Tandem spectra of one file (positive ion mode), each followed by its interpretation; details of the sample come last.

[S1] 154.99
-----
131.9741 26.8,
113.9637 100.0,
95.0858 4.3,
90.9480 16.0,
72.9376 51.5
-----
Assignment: Reads as inorganic or metal-containing ion. tR 3.3 min.

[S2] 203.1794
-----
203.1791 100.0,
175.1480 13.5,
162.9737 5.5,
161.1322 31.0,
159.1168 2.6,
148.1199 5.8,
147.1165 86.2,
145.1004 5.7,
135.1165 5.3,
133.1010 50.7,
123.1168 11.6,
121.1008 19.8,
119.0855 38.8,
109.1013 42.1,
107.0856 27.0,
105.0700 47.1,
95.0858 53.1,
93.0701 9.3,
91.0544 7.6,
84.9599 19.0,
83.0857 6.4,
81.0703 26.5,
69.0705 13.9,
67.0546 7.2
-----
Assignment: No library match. Formula: undetermined. Low-mass fragments fit 161.1322 C12H17+, 133.1010 C10H13+, 123.1168 C9H15+, 119.0855 C9H11+, 109.1013 C8H13+, 107.0856 C8H11+, 105.0700 C8H9+, 95.0858 C7H11+, 93.0701 C7H9+, 91.0544 C7H7+, 83.0857 C6H11+, 81.0703 C6H9+, 69.0705 C5H9+, 67.0546 C5H7+. tR 3.3 min.

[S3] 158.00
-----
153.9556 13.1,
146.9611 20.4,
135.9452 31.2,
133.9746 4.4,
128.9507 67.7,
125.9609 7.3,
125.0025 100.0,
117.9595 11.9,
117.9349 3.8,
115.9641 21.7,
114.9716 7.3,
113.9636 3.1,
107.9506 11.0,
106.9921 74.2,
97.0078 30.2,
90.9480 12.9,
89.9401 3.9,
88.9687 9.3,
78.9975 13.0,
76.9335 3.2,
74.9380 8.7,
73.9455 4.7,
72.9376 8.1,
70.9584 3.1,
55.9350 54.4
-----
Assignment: Reads as inorganic or metal-containing ion. tR 3.3 min.

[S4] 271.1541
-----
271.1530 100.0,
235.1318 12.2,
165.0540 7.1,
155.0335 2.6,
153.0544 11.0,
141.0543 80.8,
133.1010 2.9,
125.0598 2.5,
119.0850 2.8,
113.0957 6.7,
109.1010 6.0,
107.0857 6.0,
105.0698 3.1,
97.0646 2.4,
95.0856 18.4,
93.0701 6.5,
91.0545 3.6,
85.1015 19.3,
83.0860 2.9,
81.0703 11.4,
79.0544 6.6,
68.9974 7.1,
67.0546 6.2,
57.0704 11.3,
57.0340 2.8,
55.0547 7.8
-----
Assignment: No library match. Formula: undetermined. Low-mass fragments fit 153.0544 C8H9O3+, 141.0543 C7H9O3+, 113.0957 C7H13O+, 109.1010 C8H13+, 107.0857 C8H11+, 95.0856 C7H11+, 93.0701 C7H9+, 85.1015 C6H13+, 81.0703 C6H9+, 79.0544 C6H7+, 67.0546 C5H7+, 57.0704 C4H9+, 55.0547 C4H7+. tR 3.3 min.

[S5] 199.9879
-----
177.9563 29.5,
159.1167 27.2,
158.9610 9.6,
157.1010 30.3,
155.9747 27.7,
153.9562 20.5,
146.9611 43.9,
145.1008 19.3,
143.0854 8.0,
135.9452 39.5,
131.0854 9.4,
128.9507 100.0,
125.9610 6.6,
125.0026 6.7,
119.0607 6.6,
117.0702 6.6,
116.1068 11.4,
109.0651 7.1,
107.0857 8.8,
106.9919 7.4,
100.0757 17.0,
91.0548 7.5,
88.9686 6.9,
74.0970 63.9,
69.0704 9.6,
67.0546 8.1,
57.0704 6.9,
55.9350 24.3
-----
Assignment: Probably not a sample metabolite as such: iron adduct ion, FeC5H8N2O3+. tR 3.3 min.

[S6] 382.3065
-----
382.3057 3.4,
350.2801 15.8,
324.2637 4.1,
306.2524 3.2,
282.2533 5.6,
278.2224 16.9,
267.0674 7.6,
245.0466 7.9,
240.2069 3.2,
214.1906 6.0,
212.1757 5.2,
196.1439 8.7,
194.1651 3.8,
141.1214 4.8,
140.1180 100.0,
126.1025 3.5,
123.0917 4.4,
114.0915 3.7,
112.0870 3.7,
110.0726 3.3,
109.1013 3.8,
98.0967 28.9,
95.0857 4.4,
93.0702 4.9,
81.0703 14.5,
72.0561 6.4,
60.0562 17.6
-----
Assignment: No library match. Formula: undetermined. Low-mass fragments fit 140.1180 C7H14N3+, 98.0967 C6H12N+, 81.0703 C6H9+, 72.0561 C2H6N3+. tR 3.3 min.

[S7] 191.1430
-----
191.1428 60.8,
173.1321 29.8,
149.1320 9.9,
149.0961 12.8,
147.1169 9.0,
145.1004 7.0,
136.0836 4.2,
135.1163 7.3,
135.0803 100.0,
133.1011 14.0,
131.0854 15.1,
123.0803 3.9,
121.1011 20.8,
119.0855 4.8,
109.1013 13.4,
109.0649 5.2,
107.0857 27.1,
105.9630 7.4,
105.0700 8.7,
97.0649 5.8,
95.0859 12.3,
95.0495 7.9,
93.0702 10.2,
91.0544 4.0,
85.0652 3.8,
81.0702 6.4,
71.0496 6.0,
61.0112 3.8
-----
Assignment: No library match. Formula: undetermined. Low-mass fragments fit 149.0961 C10H13O+, 147.1169 C11H15+, 135.0803 C9H11O+, 133.1011 C10H13+, 131.0854 C10H11+, 109.1013 C8H13+, 109.0649 C7H9O+, 107.0857 C8H11+, 105.0700 C8H9+, 97.0649 C6H9O+, 95.0859 C7H11+, 95.0495 C6H7O+, 93.0702 C7H9+, 81.0702 C6H9+, 71.0496 C4H7O+. tR 3.3 min.

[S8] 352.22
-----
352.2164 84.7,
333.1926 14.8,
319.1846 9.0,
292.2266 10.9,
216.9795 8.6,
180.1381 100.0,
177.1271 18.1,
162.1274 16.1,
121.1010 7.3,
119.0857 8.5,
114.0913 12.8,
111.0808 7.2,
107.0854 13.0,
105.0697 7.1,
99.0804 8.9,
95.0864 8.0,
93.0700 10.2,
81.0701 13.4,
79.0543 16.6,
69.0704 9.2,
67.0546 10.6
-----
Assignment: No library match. Formula: undetermined. Low-mass fragments fit 119.0857 C9H11+, 114.0913 C6H12NO+, 111.0808 C7H11O+, 107.0854 C8H11+, 105.0697 C8H9+, 99.0804 C6H11O+, 93.0700 C7H9+, 81.0701 C6H9+, 79.0543 C6H7+, 69.0704 C5H9+, 67.0546 C5H7+. tR 3.3 min.

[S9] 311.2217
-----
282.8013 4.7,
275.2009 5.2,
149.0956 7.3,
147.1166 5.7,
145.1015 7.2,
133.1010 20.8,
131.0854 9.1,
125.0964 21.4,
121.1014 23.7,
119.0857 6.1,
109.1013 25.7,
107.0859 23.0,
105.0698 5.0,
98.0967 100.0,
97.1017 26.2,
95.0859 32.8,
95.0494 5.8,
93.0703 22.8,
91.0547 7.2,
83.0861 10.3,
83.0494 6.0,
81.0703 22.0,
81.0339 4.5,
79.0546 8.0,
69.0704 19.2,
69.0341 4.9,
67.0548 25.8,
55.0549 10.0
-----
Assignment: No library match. Formula: undetermined. Low-mass fragments fit 147.1166 C11H15+, 133.1010 C10H13+, 125.0964 C8H13O+, 119.0857 C9H11+, 109.1013 C8H13+, 107.0859 C8H11+, 105.0698 C8H9+, 98.0967 C6H12N+, 97.1017 C7H13+, 95.0859 C7H11+, 95.0494 C6H7O+, 93.0703 C7H9+, 91.0547 C7H7+, 83.0861 C6H11+, 83.0494 C5H7O+, 81.0703 C6H9+, 79.0546 C6H7+, 69.0704 C5H9+, 67.0548 C5H7+. tR 3.3 min.

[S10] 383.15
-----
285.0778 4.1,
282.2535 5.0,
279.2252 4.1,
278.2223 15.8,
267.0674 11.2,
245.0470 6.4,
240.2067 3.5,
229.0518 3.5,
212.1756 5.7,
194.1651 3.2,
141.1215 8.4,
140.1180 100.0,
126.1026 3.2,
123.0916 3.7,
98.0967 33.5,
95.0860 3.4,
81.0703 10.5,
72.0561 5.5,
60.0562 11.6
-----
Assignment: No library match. Formula: undetermined. Low-mass fragments fit 140.1180 C7H14N3+, 98.0967 C6H12N+, 81.0703 C6H9+, 72.0561 C2H6N3+. tR 3.3 min.

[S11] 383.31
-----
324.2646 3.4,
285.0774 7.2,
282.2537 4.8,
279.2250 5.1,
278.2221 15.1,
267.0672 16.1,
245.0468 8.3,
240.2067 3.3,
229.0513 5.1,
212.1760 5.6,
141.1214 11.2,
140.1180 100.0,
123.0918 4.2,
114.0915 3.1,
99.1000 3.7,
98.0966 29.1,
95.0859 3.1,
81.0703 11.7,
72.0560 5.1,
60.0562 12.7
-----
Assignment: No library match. Formula: undetermined. Low-mass fragments fit 140.1180 C7H14N3+, 98.0966 C6H12N+, 81.0703 C6H9+, 72.0560 C2H6N3+. tR 3.3 min.

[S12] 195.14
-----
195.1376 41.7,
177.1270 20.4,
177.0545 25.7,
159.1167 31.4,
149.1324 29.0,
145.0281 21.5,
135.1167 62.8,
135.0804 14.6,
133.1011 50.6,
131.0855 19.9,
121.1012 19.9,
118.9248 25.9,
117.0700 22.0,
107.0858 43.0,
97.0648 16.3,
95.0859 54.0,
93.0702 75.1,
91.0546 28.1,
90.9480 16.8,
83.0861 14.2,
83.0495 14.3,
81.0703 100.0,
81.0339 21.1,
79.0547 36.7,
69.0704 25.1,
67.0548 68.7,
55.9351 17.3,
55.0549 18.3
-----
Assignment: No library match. Formula: undetermined. Low-mass fragments fit 107.0858 C8H11+, 97.0648 C6H9O+, 95.0859 C7H11+, 93.0702 C7H9+, 91.0546 C7H7+, 83.0861 C6H11+, 83.0495 C5H7O+, 81.0703 C6H9+, 81.0339 C5H5O+, 79.0547 C6H7+, 69.0704 C5H9+, 67.0548 C5H7+. tR 3.3 min.

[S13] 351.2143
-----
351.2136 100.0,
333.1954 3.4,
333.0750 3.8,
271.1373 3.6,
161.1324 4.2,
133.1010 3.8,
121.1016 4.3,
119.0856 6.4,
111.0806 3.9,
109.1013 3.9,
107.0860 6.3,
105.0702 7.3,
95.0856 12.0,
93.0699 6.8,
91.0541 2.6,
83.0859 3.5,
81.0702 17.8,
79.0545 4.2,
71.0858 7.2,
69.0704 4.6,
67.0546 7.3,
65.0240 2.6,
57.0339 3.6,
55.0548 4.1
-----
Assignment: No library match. Formula: undetermined. Low-mass fragments fit 161.1324 C12H17+, 133.1010 C10H13+, 119.0856 C9H11+, 111.0806 C7H11O+, 109.1013 C8H13+, 107.0860 C8H11+, 105.0702 C8H9+, 95.0856 C7H11+, 93.0699 C7H9+, 91.0541 C7H7+, 83.0859 C6H11+, 81.0702 C6H9+, 79.0545 C6H7+, 71.0858 C5H11+, 69.0704 C5H9+, 67.0546 C5H7+, 57.0339 C3H5O+, 55.0548 C4H7+. tR 3.4 min.

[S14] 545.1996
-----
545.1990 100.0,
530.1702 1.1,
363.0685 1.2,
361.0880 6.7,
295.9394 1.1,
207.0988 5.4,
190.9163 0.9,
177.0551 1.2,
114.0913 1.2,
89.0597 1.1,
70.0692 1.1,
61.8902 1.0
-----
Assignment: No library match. Formula: undetermined. Low-mass fragments fit 114.0913 C6H12NO+, 89.0597 C4H9O2+. tR 3.4 min.

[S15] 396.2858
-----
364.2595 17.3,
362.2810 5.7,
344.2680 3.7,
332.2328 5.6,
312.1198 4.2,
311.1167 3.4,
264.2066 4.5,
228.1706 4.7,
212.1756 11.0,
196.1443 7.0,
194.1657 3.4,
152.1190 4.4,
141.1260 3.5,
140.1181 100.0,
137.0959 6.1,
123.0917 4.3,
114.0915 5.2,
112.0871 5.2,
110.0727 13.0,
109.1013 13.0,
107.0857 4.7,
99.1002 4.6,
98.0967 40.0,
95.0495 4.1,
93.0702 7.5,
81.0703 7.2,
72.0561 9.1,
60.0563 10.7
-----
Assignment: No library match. Formula: undetermined. Low-mass fragments fit 140.1181 C7H14N3+, 137.0959 C9H13O+, 114.0915 C6H12NO+, 112.0871 C5H10N3+, 109.1013 C8H13+, 98.0967 C6H12N+, 93.0702 C7H9+, 81.0703 C6H9+, 72.0561 C2H6N3+. tR 3.4 min.

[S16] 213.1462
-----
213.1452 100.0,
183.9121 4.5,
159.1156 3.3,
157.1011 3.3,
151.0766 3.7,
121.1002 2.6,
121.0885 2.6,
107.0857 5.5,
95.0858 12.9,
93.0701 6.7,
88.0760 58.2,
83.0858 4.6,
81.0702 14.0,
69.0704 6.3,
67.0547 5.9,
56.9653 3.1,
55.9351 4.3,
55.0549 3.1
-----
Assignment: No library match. Formula: undetermined. tR 3.4 min.

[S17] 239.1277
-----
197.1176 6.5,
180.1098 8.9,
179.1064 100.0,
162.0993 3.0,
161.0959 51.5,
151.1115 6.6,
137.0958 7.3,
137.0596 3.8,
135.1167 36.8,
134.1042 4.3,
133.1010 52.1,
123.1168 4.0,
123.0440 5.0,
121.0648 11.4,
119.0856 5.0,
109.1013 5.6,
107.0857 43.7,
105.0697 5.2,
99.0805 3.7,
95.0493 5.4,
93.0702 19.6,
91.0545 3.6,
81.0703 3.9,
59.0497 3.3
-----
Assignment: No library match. Formula: undetermined. Low-mass fragments fit 161.0959 C11H13O+, 151.1115 C10H15O+, 133.1010 C10H13+, 123.0440 C7H7O2+, 121.0648 C8H9O+, 109.1013 C8H13+, 107.0857 C8H11+, 105.0697 C8H9+, 95.0493 C6H7O+, 93.0702 C7H9+. tR 3.4 min.

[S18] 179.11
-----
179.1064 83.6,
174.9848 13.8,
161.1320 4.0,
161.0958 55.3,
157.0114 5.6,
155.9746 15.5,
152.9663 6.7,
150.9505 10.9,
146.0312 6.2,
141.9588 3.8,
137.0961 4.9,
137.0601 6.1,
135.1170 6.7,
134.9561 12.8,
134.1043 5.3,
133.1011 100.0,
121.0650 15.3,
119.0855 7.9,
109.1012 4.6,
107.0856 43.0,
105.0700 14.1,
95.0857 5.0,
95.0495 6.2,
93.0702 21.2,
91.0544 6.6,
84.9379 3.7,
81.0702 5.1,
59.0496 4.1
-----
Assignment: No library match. Formula: undetermined. tR 3.4 min.

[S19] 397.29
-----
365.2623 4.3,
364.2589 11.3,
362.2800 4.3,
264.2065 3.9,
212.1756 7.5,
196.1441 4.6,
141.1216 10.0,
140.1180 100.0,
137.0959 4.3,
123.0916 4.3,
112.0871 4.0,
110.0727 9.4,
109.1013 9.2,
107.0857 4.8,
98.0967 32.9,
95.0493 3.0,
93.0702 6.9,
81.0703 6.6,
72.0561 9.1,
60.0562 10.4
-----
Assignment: Tentative composition C21H38N3O4+. What was isolated is the M+1 isotope of that ion. tR 3.4 min.

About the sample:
Organism or sample type: Euphorbiaceae
Instrument: Q-Exactive Plus
Preparation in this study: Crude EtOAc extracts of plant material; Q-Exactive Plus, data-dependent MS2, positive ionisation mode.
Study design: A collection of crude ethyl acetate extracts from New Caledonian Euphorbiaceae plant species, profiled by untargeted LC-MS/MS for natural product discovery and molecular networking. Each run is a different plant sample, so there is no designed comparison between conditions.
Setting: New Caledonia
Extract: ethyl acetate
Material: plant crude extract
Method: Q-Exactive Plus, ddMS2, positive mode
Project: New Caledonian Euphorbiaceae part1
Tags: euphorbiaceae, new-caledonia
Accession: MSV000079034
